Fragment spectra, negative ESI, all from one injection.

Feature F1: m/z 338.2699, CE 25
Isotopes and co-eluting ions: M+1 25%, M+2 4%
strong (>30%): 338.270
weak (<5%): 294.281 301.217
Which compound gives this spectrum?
C20H36NO3-; most likely C20H37NO3 as [M-H]-. No structure assigned. Observed at 2.7 min.

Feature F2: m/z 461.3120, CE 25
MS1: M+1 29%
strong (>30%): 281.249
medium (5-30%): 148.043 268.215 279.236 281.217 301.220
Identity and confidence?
Best ion formula, uncertain: C24H45O8-. Estimated probability 0.70. Observed at 2.8 min.
Fragment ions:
  281.249 C18H33O2- (C6H12O6 lost)

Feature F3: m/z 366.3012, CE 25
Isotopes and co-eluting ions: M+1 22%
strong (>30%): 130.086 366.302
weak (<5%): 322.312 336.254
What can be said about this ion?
C22H40NO3-; most likely C22H41NO3 as [M-H]-. No structure assigned. Likely class: Carboxylic acids and derivatives. A better scan would help confirm this. Estimated probability 0.82. Observed at 2.8 min.
Fragment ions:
  366.302 C22H40NO3- (precursor)
  336.254 C20H34NO3- (C2H6 lost)
  322.312 C21H40NO- (CO2 lost)
  130.086 C6H12NO2-

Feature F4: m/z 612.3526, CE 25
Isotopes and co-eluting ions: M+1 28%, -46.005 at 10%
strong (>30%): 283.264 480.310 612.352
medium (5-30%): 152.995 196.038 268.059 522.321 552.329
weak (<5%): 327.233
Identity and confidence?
Best ion formula, uncertain: C28H55NO11P-. This ion alone may not settle the call. Estimated probability 0.67. Observed at 2.8 min.
Fragment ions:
  612.352 C28H55NO11P- (precursor)
  552.329 C26H51NO9P- (C2H4O2 lost)
  522.321 C25H49NO8P- (C3H6O3 lost)
  480.310 C23H47NO7P- (C5H8O4 lost)
  283.264 C18H35O2-
  268.059 C8H15NO7P-
  196.038 C5H11NO5P-
  152.995 C3H6O5P-

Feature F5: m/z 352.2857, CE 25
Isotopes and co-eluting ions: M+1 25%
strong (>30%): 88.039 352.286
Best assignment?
C21H38NO3-; most likely C21H39NO3 as [M-H]-. No structure assigned. Observed at 2.8 min.

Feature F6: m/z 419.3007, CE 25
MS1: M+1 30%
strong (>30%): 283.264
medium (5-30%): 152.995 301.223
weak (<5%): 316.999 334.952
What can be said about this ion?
Best ion formula, uncertain: C22H43O7-. Estimated probability 0.74. Observed at 2.8 min.
Fragment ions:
  283.264 C18H35O2- (C4H8O5 lost)

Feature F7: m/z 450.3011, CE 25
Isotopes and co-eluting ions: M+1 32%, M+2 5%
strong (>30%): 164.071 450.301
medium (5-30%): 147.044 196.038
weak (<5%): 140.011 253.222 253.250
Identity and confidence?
A weak lead: FA 20:4 amide of phenylalanine, C29H41NO3, [M-H]-. A better scan would help confirm this. Estimated probability 0.57. Observed at 2.8 min.
Fragment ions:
  450.301 C29H40NO3- (precursor)
  164.071 C9H10NO2-
  147.044 C9H7O2-

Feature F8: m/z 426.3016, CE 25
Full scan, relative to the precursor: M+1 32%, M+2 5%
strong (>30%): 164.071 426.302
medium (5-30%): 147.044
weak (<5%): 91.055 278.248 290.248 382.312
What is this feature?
A weak lead: FA 18:2 amide of phenylalanine, C27H41NO3, [M-H]-. Estimated probability 0.60. Observed at 2.8 min.
Fragment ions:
  426.302 C27H40NO3- (precursor)
  382.312 C26H40NO- (CO2 lost)
  290.248 C19H32NO- (C8H8O2 lost)
  278.248 C18H32NO- (C9H8O2 lost)
  164.071 C9H10NO2-
  147.044 C9H7O2-

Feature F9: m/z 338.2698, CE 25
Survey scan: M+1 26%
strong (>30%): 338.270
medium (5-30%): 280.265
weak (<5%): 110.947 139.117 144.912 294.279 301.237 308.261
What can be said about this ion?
Best ion formula, uncertain: C20H36NO3-. Observed at 2.9 min.

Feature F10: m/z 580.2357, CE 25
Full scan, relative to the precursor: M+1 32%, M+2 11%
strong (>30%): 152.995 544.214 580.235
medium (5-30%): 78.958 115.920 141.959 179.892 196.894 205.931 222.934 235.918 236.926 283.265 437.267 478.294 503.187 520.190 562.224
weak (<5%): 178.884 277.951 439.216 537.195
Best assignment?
Precursor loses H2O to 562.224, 2 H2O to 544.214, C2H8NO4P to 439.216. Observed at 2.9 min.

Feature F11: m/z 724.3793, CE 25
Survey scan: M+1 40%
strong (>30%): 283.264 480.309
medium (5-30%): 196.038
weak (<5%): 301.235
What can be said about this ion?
Unknown. Observed at 2.9 min.

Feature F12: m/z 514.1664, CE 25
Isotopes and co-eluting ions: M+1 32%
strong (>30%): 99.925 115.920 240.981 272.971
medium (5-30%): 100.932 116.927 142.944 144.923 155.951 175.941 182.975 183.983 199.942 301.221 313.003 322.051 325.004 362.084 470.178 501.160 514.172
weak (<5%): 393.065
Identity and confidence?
Probably not a sample metabolite as such: iron adduct ion, FeC18H38N2O9S-. Estimated probability 0.54. Observed at 2.9 min.

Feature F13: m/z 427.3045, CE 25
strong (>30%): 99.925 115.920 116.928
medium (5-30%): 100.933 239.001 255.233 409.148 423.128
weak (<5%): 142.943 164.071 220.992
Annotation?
Composition C27H40NO3-; not identified further. The selected precursor is its M+1 isotope peak. The spectrum may be mixed. Observed at 3.0 min.

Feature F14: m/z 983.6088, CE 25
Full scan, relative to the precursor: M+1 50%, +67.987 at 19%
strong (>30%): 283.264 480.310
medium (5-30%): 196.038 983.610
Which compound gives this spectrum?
Best ion formula, uncertain: C46H94N2NaO14P2-. This ion alone may not settle the call. Estimated probability 0.87. Observed at 3.0 min.
Fragment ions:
  983.610 C46H94N2NaO14P2- (precursor)
  283.264 C18H35O2-

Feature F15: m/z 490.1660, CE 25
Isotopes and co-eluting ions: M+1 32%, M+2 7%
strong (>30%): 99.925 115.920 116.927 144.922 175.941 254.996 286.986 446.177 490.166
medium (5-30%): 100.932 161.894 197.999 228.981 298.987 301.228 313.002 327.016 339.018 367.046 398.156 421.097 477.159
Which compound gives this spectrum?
Probably not a sample metabolite as such: iron adduct ion, FeC16H38N2O9S-. Estimated probability 0.64. Observed at 3.0 min.

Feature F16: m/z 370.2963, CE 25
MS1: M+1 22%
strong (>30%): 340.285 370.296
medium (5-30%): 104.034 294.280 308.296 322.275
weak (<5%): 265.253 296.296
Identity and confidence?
Likely Ser-C18:0, CCCCCCCCCCCCCCCCCC(=O)NC(CO)C(=O)O or a close isomer (C21H41NO4, [M-H]-). Likely class: Carboxylic acids and derivatives. Estimated probability 0.79. Observed at 3.1 min.
Chance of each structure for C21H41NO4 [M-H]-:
  Ser-C18:0, CCCCCCCCCCCCCCCCCC(=O)NC(CO)C(=O)O (0.79)
  not listed (0.21)
Fragment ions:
  370.296 C21H40NO4- (precursor)
  340.285 C20H38NO3- (CH2O lost)
  322.275 C20H36NO2- (CH4O2 lost)
  308.296 C20H38NO- (CH2O3 lost)
  296.296 C19H38NO- (C2H2O3 lost)
  294.280 C19H36NO- (C2H4O3 lost)
  265.253 C18H33O- (C3H7NO3 lost)

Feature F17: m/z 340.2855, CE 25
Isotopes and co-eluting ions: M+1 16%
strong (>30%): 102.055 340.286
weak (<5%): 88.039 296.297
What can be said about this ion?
Best ion formula, uncertain: C20H38NO3-. Estimated probability 0.68. Observed at 3.1 min.
Fragment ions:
  340.286 C20H38NO3- (precursor)
  296.297 C19H38NO- (CO2 lost)
  102.055 C4H8NO2-

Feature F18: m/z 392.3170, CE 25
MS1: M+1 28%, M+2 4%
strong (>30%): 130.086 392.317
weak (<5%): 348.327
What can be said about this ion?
Probably FA 18:2 amide of leucine, C24H43NO3, as [M-H]-. A better scan would help confirm this. Estimated probability 0.73. Observed at 3.1 min.
Fragment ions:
  392.317 C24H42NO3- (precursor)
  348.327 C23H42NO- (CO2 lost)
  130.086 C6H12NO2-

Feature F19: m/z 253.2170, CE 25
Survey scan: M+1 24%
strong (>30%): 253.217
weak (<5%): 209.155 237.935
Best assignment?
Composition C16H29O2-; not identified further. A better scan would help confirm this. Estimated probability 0.98. Observed at 3.1 min.
Fragment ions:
  253.217 C16H29O2- (precursor)
  209.155 C13H21O2- (C3H8 lost)

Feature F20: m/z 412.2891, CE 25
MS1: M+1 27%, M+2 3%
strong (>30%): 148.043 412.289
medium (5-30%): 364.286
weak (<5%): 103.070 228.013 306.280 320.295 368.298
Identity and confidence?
A weak lead: FA 18:1 amide of methionine, C23H43NO3S, [M-H]-. Estimated probability 0.62. Observed at 3.1 min.
Fragment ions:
  412.289 C23H42NO3S- (precursor)
  364.286 C22H38NO3- (CH4S lost)
  320.295 C21H38NO- (C2H4O2S lost)
  306.280 C20H36NO- (C3H6O2S lost)
  148.043 C5H10NO2S-

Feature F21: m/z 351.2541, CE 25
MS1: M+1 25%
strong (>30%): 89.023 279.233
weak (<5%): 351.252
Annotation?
A weak lead: FA 18:2 ester of lactic acid, C21H36O4, [M-H]-. Estimated probability 0.54. Observed at 3.1 min.
Fragment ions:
  351.252 C21H35O4- (precursor)
  279.233 C18H31O2- (C3H4O2 lost)

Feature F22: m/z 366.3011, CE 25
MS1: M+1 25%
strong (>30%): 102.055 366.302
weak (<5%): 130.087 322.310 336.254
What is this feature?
A weak lead: FA 16:1 amide of leucine, C22H41NO3, [M-H]-. A better scan would help confirm this. Estimated probability 0.69. Observed at 3.1 min.
Fragment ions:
  366.302 C22H40NO3- (precursor)
  336.254 C20H34NO3- (C2H6 lost)
  130.087 C6H12NO2-
  102.055 C4H8NO2-

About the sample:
Organism or sample type: Mus musculus
MS platform: Thermo Q Exactive Plus Orbitrap
Method: negative mode, reversed phase C18
Treatment: 24 h fasting, no NAC
Material: liver
Genotype: wild type
Sample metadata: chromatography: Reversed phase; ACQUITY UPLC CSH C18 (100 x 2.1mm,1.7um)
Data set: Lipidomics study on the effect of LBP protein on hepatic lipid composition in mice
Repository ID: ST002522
